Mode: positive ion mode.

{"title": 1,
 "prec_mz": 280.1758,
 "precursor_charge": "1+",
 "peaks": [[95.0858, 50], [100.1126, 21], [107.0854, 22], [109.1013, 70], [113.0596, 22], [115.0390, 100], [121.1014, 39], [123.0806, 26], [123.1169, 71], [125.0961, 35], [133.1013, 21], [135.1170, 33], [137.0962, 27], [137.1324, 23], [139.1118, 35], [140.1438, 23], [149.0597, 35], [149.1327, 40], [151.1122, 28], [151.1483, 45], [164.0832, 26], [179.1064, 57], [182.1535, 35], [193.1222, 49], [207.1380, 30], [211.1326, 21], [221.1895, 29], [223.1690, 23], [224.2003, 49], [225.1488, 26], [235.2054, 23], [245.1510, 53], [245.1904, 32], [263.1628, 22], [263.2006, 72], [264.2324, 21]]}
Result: Mass differences fit C6H12O6 to 100.1126. Small ions: 140.1438 C9H18N+, 100.1126 C6H14N+. Formula: undetermined. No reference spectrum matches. tR 9.8 min.

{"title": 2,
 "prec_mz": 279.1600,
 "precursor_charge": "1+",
 "peaks": [[95.0857, 53, "C7H11+"], [97.0649, 15, "C6H9O+"], [107.0859, 23, "C8H11+"], [109.0652, 15, "C7H9O+"], [109.1013, 65, "C8H13+"], [111.0807, 19, "C7H11O+"], [119.0855, 16, "C9H11+"], [121.1013, 43, "C9H13+"], [123.0804, 27, "C8H11O+"], [123.1170, 45, "C9H15+"], [125.0961, 17, "C8H13O+"], [133.1014, 16, "C10H13+"], [135.1169, 28, "C10H15+"], [137.0963, 36, "C9H13O+"], [137.1325, 22, "C10H17+"], [139.0752, 16, "C8H11O2+"], [139.1120, 20, "C9H15O+"], [149.0234, 94, "C8H5O3+"], [149.0597, 57, "C9H9O2+"], [149.0954, 16, "C10H13O+"], [149.1330, 21, "C11H17+"], [151.1117, 20, "C10H15O+"], [151.1483, 25, "C11H19+"], [163.1116, 23, "C11H15O+"], [163.1481, 17, "C12H19+"], [179.1437, 16, "C12H19O+"], [191.1073, 20, "C12H15O2+ (C4H8O2 lost)"], [195.1384, 16, "C12H19O2+ (C4H4O2 lost)"], [203.1796, 20], [205.1222, 46, "C13H17O2+ (C3H6O2 lost)"], [219.1736, 19], [221.1537, 23, "C14H21O2+ (C2H2O2 lost)"], [233.1173, 100, "C14H17O3+ (C2H6O lost)"], [261.1848, 55], [261.2215, 41], [279.1563, 78, "precursor"]]}
Result: Tentative composition C16H23O4+. tR 10.1 min.

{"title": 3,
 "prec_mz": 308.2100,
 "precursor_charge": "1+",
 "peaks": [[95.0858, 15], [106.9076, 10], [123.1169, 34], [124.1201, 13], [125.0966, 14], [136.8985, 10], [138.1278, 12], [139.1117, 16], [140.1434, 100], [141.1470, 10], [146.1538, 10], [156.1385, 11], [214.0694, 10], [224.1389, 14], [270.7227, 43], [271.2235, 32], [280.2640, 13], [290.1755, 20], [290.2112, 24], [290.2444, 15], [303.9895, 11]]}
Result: Small ions: 146.1538 C8H20NO+, 140.1434 C9H18N+, 138.1278 C9H16N+, 123.1169 C9H15+, 95.0858 C7H11+. Formula: undetermined. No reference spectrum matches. tR 10.0 min.

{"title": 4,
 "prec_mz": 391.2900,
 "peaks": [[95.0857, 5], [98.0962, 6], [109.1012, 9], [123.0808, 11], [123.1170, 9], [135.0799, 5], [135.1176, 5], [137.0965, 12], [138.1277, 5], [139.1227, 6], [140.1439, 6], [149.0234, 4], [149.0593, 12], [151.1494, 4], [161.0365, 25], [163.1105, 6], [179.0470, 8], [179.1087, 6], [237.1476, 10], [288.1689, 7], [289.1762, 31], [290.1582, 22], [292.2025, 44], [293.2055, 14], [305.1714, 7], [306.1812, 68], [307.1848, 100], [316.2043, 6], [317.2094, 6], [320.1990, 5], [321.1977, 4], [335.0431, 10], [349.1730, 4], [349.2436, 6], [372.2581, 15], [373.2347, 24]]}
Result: Small ions: 140.1439 C9H18N+, 139.1227 C8H15N2+, 123.1170 C9H15+, 109.1012 C8H13+, 98.0962 C6H12N+, 95.0857 C7H11+. Formula: undetermined. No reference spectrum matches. tR 10.3 min.

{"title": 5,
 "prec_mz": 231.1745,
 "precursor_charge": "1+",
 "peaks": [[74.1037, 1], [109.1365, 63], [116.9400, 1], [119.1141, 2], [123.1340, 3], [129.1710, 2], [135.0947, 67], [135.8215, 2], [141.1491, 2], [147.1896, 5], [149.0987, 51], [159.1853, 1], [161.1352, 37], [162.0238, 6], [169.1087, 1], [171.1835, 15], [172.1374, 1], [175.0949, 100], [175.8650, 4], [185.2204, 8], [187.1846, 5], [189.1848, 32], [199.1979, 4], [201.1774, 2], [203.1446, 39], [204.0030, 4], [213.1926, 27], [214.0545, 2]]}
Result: Composition C16H23O+; not identified further. This scan alone may not settle the call. Much of the strong signal is not assigned to this ion. tR 9.9 min.

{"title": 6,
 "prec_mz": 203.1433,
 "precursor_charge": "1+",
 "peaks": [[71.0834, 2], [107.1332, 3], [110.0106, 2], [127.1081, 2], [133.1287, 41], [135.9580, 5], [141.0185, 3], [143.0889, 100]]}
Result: Composition C14H19O+; not identified further. This scan alone may not settle the call. Much of the strong signal is not assigned to this ion. tR 10.0 min.

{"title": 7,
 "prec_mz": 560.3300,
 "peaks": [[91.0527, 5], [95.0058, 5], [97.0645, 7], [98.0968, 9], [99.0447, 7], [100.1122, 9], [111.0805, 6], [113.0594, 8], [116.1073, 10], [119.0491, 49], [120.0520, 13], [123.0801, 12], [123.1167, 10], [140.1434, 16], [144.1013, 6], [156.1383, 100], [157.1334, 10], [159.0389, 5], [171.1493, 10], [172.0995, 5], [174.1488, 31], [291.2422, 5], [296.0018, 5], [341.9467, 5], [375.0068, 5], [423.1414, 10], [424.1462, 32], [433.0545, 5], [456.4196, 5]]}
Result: Small ions: 140.1434 C9H18N+, 123.1167 C9H15+, 100.1122 C6H14N+, 99.0447 C5H7O2+, 98.0968 C6H12N+. Formula: undetermined. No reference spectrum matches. tR 10.1 min.

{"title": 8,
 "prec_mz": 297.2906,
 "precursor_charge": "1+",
 "peaks": [[95.0855, 1], [98.0965, 5, "C6H12N+"], [99.0918, 59, "C5H11N2+"], [105.0337, 2], [109.1013, 1], [112.0757, 2], [121.1009, 1], [123.1169, 11, "C9H15+"], [124.1120, 1], [133.0648, 4], [138.1278, 1], [139.1115, 1], [140.1435, 50, "C9H18N+"], [147.0804, 20], [149.0598, 2], [149.1324, 1], [155.1543, 9, "C9H19N2+"], [158.1538, 2], [165.0909, 2], [169.1338, 3, "C9H17N2O+"], [175.0754, 18], [177.0909, 11], [183.1492, 2], [197.0807, 1], [222.2223, 1], [224.2008, 4, "C14H26NO+ (C4H11N lost)"], [269.0801, 1], [279.1382, 4], [279.2326, 2], [297.2901, 100, "precursor"]]}
Result: Ion C18H37N2O+, likely [M+H]+ of C18H36N2O; structure open. tR 10.1 min.
Candidates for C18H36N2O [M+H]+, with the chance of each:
- N-(2,2,6,6-tetramethylpiperidin-4-yl)nonanamide, CCCCCCCCC(=O)NC1CC(C)(C)NC(C)(C)C1 0.16
- CC1(C)CC(OC2CC(C)(C)NC(C)(C)C2)CC(C)(C)N1 0.14
- CC1(C)CCCC(C)(C)N1N1C(C)(C)CC(O)CC1(C)C 0.10
- not listed 0.60

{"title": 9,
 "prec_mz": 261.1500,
 "peaks": [[93.0701, 3], [98.0729, 3], [100.0758, 1], [111.0807, 2], [114.0915, 2], [128.1072, 7], [133.0650, 1], [135.0807, 3], [139.0755, 9, "C8H11O2+"], [142.1228, 6], [145.0651, 2], [147.0804, 2], [149.0598, 7, "C9H9O2+"], [149.0963, 2], [156.1384, 2], [159.0807, 3], [161.0963, 3], [173.0961, 3], [175.1119, 2], [177.0910, 2], [185.1775, 7], [187.1119, 9, "C13H15O+ (C3H6O2 lost)"], [189.0912, 8, "C12H13O2+ (C4H8O lost)"], [201.1275, 9, "C14H17O+ (C2H4O2 lost)"], [203.1435, 1], [205.0859, 3], [205.1225, 2], [215.1048, 3], [215.1432, 69, "C15H19O+ (CH2O2 lost)"], [217.1591, 2], [219.1382, 2], [233.1172, 2], [233.1538, 6, "C15H21O2+ (CO lost)"], [243.1382, 100, "C16H19O2+ (H2O lost)"], [243.1755, 2], [261.1488, 62, "precursor"]]}
Result: Ion C16H21O3+, likely [M+H]+ of C16H20O3; structure open. tR 9.9 min.

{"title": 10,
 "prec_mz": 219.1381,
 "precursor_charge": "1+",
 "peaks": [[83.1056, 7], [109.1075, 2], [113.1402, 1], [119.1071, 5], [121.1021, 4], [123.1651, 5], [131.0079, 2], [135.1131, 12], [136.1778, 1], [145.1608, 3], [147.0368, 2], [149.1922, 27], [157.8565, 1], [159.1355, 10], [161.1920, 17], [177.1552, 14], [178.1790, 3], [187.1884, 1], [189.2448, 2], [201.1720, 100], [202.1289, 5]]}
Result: Tentative composition C14H19O2+. This scan alone may not settle the call. Much of the strong signal is not assigned to this ion. tR 9.6 min.

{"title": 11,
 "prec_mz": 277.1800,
 "peaks": [[95.0858, 3], [97.0649, 5, "C6H9O+"], [109.1013, 7, "C8H13+"], [113.0963, 6, "C7H13O+"], [121.1011, 3], [123.0804, 3], [123.1170, 3], [127.1118, 17, "C8H15O+"], [135.0805, 7, "C9H11O+"], [137.0961, 4, "C9H13O+"], [149.0597, 14, "C9H9O2+"], [149.0960, 5, "C10H13O+"], [149.1328, 3], [155.1067, 29, "C9H15O2+"], [163.0729, 3], [163.1118, 3], [165.0909, 14, "C10H13O2+"], [177.0909, 4, "C11H13O2+"], [179.1068, 3], [191.1067, 10, "C12H15O2+ (C5H10O lost)"], [193.0495, 100], [201.1276, 3], [203.1068, 2], [203.1431, 3], [217.1577, 3], [219.1379, 13, "C14H19O2+ (C3H6O lost)"], [219.1752, 2], [221.1174, 5, "C13H17O3+ (C4H8 lost)"], [231.1382, 5, "C15H19O2+ (C2H6O lost)"], [231.1754, 4], [241.1223, 7], [247.1669, 7], [259.1329, 8], [259.1691, 15, "C17H23O2+ (H2O lost)"], [259.2051, 5], [277.1780, 53, "precursor"]]}
Result: Ion C17H25O3+, likely [M+H]+ of C17H24O3; structure open. tR 10.2 min.

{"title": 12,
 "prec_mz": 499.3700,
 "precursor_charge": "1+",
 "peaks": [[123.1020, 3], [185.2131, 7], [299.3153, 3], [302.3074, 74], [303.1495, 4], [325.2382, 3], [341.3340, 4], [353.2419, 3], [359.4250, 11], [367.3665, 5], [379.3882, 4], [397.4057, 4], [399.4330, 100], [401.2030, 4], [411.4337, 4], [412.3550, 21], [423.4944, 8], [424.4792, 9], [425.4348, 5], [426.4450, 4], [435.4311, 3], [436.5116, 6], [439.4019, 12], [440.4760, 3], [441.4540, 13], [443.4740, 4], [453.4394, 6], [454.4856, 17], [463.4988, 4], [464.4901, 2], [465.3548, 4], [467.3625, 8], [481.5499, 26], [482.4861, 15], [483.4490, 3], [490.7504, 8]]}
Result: Composition C27H51N2O6+; not identified further. This scan alone may not settle the call. Much of the strong signal is not assigned to this ion. tR 9.6 min.

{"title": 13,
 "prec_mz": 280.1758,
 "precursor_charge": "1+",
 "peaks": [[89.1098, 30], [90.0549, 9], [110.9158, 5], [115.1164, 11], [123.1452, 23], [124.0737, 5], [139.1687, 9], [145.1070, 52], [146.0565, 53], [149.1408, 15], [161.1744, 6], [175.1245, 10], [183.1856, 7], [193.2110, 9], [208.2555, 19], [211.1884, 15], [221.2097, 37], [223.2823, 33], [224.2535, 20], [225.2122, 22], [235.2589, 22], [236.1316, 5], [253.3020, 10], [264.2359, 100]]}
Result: Small ions: 149.1408 C5H17N4O+, 90.0549 C3H8NO2+. Formula: undetermined. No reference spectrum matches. tR 9.8 min.

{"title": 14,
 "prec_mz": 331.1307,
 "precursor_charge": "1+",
 "peaks": [[101.0599, 7, "C5H9O2+"], [149.0598, 2], [175.0154, 61, "C6H8O4P+"], [181.0260, 2], [227.0467, 5, "C10H12O4P+"], [231.0780, 19, "C10H16O4P+"], [275.0680, 19, "C11H16O6P+ (C4H8 lost)"], [283.1093, 1], [313.1801, 1], [331.1306, 100, "precursor"]]}
Result: Tentative composition C15H24O6P+. tR 9.8 min.
Candidates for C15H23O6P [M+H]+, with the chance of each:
- CCCCOP(=O)(OCC1(CO)COC1)Oc1ccccc1 (in silico) 0.15
- not listed 0.85

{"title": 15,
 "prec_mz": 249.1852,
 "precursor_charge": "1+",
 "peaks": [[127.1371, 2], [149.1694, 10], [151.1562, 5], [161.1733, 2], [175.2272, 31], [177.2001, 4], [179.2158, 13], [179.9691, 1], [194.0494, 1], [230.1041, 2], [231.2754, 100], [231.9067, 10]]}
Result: Composition C16H25O2+; not identified further. This scan alone may not settle the call. Much of the strong signal is not assigned to this ion. tR 9.9 min.

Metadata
Sample origin: Homo sapiens
Instrument: LTQ Orbitrap Velos
Time: 36 h
Method: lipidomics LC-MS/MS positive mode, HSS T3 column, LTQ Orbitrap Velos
Treatment: icMERS-CoV infection
Material: primary human airway epithelial cells
Project: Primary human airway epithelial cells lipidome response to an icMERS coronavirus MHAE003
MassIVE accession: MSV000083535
